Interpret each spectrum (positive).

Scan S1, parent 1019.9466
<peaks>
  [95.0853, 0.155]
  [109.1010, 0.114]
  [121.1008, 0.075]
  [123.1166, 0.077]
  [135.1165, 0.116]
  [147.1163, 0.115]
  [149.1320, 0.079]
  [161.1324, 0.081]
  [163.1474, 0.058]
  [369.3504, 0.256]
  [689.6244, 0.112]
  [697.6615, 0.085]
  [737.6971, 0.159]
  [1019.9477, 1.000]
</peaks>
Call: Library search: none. No confident formula. Fragments with one fitting formula: 163.1474 C12H19+, 161.1324 C12H17+, 149.1320 C11H17+, 147.1163 C11H15+, 135.1165 C10H15+, 123.1166 C9H15+, 121.1008 C9H13+, 109.1010 C8H13+, 95.0853 C7H11+. tR 4414 s.

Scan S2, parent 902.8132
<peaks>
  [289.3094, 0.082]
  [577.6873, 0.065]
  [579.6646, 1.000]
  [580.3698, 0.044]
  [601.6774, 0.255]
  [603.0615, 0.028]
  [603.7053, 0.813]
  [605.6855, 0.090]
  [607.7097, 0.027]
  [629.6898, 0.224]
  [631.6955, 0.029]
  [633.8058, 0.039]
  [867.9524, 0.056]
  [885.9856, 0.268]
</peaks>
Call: Composition C57H108NO6+; not identified further. tR 4327 s.

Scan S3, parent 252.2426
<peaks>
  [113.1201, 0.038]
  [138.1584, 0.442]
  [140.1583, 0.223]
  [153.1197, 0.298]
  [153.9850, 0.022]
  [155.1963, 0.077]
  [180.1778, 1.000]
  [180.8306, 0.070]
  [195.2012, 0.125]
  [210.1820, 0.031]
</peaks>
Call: Composition C15H30N3+; not identified further. This scan alone may not settle the call. Much of the strong signal is not assigned to this ion. tR 4579 s.

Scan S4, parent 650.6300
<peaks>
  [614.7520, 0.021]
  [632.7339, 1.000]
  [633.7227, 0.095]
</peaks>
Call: Likely inorganic or metal-containing ion. (p = 0.65). tR 3874 s.

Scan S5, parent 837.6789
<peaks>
  [146.9816, 0.134] [C2H5NaO4P+]
  [614.6221, 0.024]
  [632.6323, 0.023]
  [654.6141, 1.000] [C42H81NNaO2+]
  [778.6067, 0.456] [C44H86NNaO6P+ (loss of C3H9N)]
  [837.6787, 0.037] [C47H95N2NaO6P+ (precursor)]
</peaks>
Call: Likely the lipid SM 42:1;O2 (C47H95N2O6P, [M+Na]+). (p = 0.83). tR 3832 s.

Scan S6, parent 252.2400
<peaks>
  [96.0806, 0.041] [C6H10N+]
  [98.0963, 0.091] [C6H12N+]
  [100.1120, 0.021]
  [138.1275, 0.096] [C9H16N+]
  [140.1431, 1.000] [C9H18N+]
  [153.1384, 0.438] [C9H17N2+ (loss of C6H13N)]
  [155.1541, 0.060] [C9H19N2+ (loss of C6H11N)]
  [180.1742, 0.078] [C12H22N+ (loss of C3H8N2)]
  [195.1852, 0.273] [C12H23N2+ (loss of C3H7N)]
  [210.1482, 0.022]
  [235.2161, 0.030]
</peaks>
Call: Ion C15H30N3+, likely [M+H]+ of C15H29N3; structure open. (p = 0.76). tR 4009 s.

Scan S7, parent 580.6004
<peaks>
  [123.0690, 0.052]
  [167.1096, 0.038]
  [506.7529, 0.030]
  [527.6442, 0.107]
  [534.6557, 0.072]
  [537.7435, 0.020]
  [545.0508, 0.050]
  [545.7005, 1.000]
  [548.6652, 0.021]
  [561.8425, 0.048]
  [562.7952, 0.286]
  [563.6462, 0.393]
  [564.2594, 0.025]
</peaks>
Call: Likely inorganic or metal-containing ion. (p = 0.65). tR 3919 s.

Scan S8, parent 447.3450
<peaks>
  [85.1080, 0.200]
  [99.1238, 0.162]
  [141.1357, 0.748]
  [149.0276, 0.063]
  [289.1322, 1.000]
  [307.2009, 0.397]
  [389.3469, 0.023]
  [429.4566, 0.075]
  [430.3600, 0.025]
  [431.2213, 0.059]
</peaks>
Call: Best ion formula, uncertain: C28H47O4+. Much of the strong signal is not assigned to this ion. tR 4484 s.

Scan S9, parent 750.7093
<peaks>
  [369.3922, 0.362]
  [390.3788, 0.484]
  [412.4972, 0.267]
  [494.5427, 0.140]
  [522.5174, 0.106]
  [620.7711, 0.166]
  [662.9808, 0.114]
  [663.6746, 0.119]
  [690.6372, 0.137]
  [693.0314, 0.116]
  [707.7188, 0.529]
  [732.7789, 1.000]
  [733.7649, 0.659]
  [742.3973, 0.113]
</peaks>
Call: Best ion formula, uncertain: C51H92NO2+. tR 4517 s.

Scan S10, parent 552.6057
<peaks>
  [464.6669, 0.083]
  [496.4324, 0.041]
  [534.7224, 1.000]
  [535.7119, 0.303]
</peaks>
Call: Best ion formula, uncertain: C37H78NO+. tR 4391 s.

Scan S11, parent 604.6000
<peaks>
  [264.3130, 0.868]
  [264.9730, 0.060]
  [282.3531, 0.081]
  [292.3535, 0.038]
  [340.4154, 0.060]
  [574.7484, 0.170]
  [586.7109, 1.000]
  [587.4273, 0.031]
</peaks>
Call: Likely inorganic or metal-containing ion. (p = 0.80). tR 3871 s.

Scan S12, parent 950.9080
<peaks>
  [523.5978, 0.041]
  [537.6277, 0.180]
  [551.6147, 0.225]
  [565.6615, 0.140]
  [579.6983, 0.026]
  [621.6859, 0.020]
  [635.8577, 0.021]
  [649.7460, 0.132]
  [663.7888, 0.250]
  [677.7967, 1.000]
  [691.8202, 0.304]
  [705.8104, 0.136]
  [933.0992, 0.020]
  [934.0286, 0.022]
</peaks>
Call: Best ion formula, uncertain: C60H120NO6+. tR 4459 s.

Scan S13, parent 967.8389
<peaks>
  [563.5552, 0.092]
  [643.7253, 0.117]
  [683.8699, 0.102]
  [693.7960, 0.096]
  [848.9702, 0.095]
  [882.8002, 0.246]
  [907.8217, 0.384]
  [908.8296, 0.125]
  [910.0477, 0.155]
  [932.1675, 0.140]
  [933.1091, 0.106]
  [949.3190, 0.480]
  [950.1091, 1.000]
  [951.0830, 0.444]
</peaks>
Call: Best ion formula, uncertain: C61H111N2O6+. This ion alone may not settle the call. tR 4278 s.

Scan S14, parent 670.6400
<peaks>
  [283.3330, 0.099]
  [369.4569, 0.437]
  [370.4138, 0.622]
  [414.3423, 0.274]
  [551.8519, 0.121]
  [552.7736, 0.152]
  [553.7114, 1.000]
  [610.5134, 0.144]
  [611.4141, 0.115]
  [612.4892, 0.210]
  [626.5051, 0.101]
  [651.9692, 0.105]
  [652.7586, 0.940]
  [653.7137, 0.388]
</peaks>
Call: Likely inorganic or metal-containing ion. (p = 0.65). tR 4408 s.

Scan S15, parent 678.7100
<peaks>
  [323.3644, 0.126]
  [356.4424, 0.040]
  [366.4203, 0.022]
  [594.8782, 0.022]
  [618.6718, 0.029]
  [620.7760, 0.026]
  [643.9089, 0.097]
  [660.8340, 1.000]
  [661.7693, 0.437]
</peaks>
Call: Likely inorganic or metal-containing ion. (p = 0.65). tR 4142 s.

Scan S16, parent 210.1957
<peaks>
  [96.0806, 0.118] [C6H10N+]
  [98.0963, 0.215] [C6H12N+]
  [100.1119, 0.062] [C6H14N+]
  [113.1071, 0.080] [C6H13N2+ (loss of C6H11N)]
  [138.1274, 0.212] [C9H16N+ (loss of C3H8N2)]
  [149.1196, 0.069]
  [150.0911, 0.068]
  [150.1273, 0.111] [C10H16N+ (loss of C2H8N2)]
  [151.1227, 0.069] [C9H15N2+ (loss of C3H9N)]
  [153.1383, 1.000] [C9H17N2+ (loss of C3H7N)]
  [164.1067, 0.074]
  [168.1379, 0.131]
  [192.1377, 0.067]
  [193.1693, 0.080] [C12H21N2+ (loss of NH3)]
</peaks>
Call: Ion C12H24N3+, likely [M+H]+ of C12H23N3; structure open. (p = 0.83). tR 3971 s.

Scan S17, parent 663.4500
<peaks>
  [95.0855, 0.028]
  [97.1009, 0.023]
  [340.3582, 0.037]
  [439.2025, 0.043] [C26H32O4P+]
  [495.2642, 0.698] [C30H40O4P+]
  [538.5900, 0.032]
  [551.3272, 1.000] [C34H48O4P+]
  [607.3892, 0.508] [C38H56O4P+ (loss of C4H8)]
  [663.4557, 0.087] [C42H64O4P+ (precursor)]
</peaks>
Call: Likely Tris(2,4-di-tert-butylphenyl)phosphate, CC(C)(C)c1ccc(OP(=O)(Oc2ccc(C(C)(C)C)cc2C(C)(C)C)Oc2ccc(C(C)(C)C)cc2C(C)(C)C)c(C(C)(C)C)c1 (C42H63O4P, [M+H]+). Likely class: Organic phosphoric acids and derivatives. (p = 0.79). tR 4567 s.
Chance of each structure for C42H63O4P [M+H]+: 79% Tris(2,4-di-tert-butylphenyl)phosphate, CC(C)(C)c1ccc(OP(=O)(Oc2ccc(C(C)(C)C)cc2C(C)(C)C)Oc2ccc(C(C)(C)C)cc2C(C)(C)C)c(C(C)(C)C)c1; 4% tris(3,5-ditert-butylphenyl) phosphate, CC(C)(C)c1cc(OP(=O)(Oc2cc(C(C)(C)C)cc(C(C)(C)C)c2)Oc2cc(C(C)(C)C)cc(C(C)(C)C)c2)cc(C(C)(C)C)c1; 17% something else

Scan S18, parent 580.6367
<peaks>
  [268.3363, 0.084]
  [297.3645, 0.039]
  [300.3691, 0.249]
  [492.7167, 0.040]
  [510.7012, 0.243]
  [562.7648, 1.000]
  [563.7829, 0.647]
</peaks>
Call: Likely inorganic or metal-containing ion. (p = 0.65). tR 4465 s.

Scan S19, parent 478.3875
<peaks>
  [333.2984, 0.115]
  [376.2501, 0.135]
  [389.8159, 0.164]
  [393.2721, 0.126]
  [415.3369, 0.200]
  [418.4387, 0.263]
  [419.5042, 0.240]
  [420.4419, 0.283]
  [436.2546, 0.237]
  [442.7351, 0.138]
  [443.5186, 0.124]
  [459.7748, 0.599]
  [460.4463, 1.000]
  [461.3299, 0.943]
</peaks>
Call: Best ion formula, uncertain: C29H52NO4+. Much of the strong signal is not assigned to this ion. tR 4541 s.

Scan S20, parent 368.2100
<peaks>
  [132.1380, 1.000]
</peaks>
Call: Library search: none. No confident formula. Fragments with one fitting formula: 132.1380 C7H18NO+. tR 4437 s.

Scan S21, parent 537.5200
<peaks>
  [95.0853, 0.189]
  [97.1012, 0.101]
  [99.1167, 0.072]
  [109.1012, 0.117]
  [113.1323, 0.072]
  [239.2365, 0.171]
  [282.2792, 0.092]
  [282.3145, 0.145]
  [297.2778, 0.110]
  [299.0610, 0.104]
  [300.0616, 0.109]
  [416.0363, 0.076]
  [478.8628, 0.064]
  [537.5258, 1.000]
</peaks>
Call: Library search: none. No confident formula. Fragments with one fitting formula: 113.1323 C8H17+, 109.1012 C8H13+, 99.1167 C7H15+, 97.1012 C7H13+, 95.0853 C7H11+. tR 4360 s.

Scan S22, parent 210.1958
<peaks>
  [96.0806, 0.159] [C6H10N+]
  [98.0963, 0.250] [C6H12N+]
  [100.1120, 0.098] [C6H14N+]
  [113.1071, 0.101] [C6H13N2+ (loss of C6H11N)]
  [138.1274, 0.221] [C9H16N+ (loss of C3H8N2)]
  [149.1197, 0.069]
  [150.0910, 0.087]
  [150.1274, 0.156] [C10H16N+ (loss of C2H8N2)]
  [151.1227, 0.074] [C9H15N2+ (loss of C3H9N)]
  [153.1383, 1.000] [C9H17N2+ (loss of C3H7N)]
  [164.1064, 0.084]
  [168.1380, 0.156]
  [192.1381, 0.066]
  [193.1696, 0.085] [C12H21N2+ (loss of NH3)]
</peaks>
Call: Ion C12H24N3+, likely [M+H]+ of C12H23N3; structure open. (p = 0.83). tR 4311 s.

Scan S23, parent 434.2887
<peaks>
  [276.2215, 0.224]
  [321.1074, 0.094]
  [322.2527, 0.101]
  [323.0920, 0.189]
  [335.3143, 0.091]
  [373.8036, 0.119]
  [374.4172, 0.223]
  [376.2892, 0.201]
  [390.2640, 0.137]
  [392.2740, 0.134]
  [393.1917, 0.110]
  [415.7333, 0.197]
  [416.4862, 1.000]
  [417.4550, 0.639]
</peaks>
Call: Best ion formula, uncertain: C25H40NO5+. Much of the strong signal is not assigned to this ion. tR 4534 s.

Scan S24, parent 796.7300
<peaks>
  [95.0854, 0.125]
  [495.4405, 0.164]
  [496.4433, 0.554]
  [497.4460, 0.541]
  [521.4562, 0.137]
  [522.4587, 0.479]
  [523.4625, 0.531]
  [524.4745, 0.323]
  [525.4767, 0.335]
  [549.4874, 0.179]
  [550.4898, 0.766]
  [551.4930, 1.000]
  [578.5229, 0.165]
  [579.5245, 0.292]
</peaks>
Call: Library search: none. No confident formula. Fragments with one fitting formula: 95.0854 C7H11+. tR 4197 s.

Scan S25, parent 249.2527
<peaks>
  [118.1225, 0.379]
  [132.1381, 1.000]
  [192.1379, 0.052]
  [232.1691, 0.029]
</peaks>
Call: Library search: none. No confident formula. Fragments with one fitting formula: 132.1381 C7H18NO+, 118.1225 C6H16NO+. tR 4429 s.

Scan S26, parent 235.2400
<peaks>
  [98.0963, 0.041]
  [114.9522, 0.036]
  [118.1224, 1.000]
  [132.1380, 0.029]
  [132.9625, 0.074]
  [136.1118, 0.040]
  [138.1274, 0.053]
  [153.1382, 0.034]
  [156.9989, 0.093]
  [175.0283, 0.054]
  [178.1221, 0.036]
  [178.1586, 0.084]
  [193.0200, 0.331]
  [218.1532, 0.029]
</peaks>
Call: Possibly a dimer of the ion at 118.1224. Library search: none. No confident formula. tR 4557 s.

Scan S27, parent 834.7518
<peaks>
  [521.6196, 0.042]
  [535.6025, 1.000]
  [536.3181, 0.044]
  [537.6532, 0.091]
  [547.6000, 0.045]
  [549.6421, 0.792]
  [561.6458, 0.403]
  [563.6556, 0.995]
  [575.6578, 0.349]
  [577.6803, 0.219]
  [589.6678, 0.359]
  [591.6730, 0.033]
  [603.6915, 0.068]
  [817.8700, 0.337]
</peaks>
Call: Best ion formula, uncertain: C52H100NO6+. tR 4232 s.

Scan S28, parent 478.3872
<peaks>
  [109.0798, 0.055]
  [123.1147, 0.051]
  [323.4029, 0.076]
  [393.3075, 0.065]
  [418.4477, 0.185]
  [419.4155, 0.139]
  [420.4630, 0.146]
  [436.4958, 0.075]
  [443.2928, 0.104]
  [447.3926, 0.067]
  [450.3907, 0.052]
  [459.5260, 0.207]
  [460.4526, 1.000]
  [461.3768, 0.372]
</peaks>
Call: Composition C29H52NO4+; not identified further. This scan alone may not settle the call. tR 4143 s.

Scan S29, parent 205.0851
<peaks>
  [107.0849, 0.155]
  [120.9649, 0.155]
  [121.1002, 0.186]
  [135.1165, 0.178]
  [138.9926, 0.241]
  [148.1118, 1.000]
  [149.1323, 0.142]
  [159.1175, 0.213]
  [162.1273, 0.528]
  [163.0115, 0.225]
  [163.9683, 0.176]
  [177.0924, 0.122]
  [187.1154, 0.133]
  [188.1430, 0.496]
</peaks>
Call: Best ion formula, uncertain: C12H13O3+. This spectrum alone may not be enough to confirm it. tR 4237 s.

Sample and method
Species: Homo sapiens
Acquired on: LTQ Orbitrap Velos
This injection: material: primary human airway epithelial cells; treatment: icMERS-CoV infection; extract: MPLEx chloroform/methanol, organic phase; method: lipidomics, positive mode, LTQ Orbitrap Velos, HSS T3 column; time: 0 h
Project: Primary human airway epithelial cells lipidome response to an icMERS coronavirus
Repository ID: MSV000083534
